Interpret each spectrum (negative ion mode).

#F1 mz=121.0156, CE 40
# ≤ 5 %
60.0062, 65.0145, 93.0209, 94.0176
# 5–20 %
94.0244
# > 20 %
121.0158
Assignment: Tentative composition C4HN4O-. The spectrum may be mixed. RT = 1.6 min

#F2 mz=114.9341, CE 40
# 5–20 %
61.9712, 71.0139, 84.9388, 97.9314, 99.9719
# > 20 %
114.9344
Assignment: Likely inorganic or metal-containing ion. The spectrum may be mixed. RT = 1.6 min

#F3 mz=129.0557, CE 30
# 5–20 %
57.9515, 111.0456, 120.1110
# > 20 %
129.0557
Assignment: The ion is C6H9O3-. RT = 1.6 min

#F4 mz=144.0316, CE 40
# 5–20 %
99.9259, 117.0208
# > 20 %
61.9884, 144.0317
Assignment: Tentative composition C6H2N5-. Much of the strong signal is not assigned to this ion. The spectrum may be mixed. RT = 1.6 min

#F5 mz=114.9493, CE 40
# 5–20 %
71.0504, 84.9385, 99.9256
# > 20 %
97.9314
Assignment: Likely inorganic or metal-containing ion. The spectrum may be mixed. RT = 1.7 min

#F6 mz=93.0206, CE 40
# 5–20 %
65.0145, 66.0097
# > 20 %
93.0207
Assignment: Ion C3HN4-, likely [M-H]- of C3H2N4; structure open. RT = 1.7 min

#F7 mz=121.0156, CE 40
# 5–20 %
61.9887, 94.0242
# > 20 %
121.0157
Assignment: Tentative composition C4HN4O-. A better scan would help confirm this. RT = 1.7 min

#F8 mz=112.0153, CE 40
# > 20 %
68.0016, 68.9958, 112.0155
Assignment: Tentative composition C3H2N3O2-. The spectrum may be mixed. RT = 1.7 min

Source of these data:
MS platform: Thermo Orbitrap Exploris 120
Run type: pooled QC
This injection: chromatography: HILIC; Atlantis Premier BEH Z-HILIC Column (2.1 × 100 mm, 1.7 μm); material: Colon
Project: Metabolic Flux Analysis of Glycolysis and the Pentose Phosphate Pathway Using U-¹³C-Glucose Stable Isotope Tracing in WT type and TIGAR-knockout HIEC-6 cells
